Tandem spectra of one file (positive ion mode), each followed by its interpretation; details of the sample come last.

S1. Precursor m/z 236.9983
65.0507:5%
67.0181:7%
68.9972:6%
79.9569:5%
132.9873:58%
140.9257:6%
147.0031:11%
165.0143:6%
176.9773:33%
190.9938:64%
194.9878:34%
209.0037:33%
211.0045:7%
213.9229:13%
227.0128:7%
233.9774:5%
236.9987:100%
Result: Precursor loses CO to 209.0037, C2H2O to 194.9878, CH2O2 to 190.9938, C2H4O2 to 176.9773. Small ions: 67.0181 C4H3O+. Formula: undetermined. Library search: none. It comes off at 2.5 min.

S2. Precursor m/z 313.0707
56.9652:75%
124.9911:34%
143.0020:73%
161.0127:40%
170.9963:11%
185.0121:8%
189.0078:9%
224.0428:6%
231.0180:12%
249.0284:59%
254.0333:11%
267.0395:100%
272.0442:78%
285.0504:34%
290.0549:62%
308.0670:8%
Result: Likely calcium adduct ion: CaC11H17N2O6+. It comes off at 8.2 min.

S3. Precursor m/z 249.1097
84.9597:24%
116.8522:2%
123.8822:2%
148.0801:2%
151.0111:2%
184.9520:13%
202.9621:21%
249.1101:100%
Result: Composition C12H18NaO4+; not identified further. This ion alone may not settle the call. It comes off at 9.8 min.

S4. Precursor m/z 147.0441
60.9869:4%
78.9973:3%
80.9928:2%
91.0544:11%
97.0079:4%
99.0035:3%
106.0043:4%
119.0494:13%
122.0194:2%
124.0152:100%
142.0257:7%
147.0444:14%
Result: Composition C9H7O2+; not identified further. Some main peaks are unassigned, so the spectrum may be mixed. It comes off at 14.2 min.

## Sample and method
Source: Camellia sinensis
Instrument: Thermo Q-Exactive Focus
Preparation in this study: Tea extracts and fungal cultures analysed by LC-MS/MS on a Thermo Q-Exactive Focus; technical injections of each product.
Material: dark tea leaves
Data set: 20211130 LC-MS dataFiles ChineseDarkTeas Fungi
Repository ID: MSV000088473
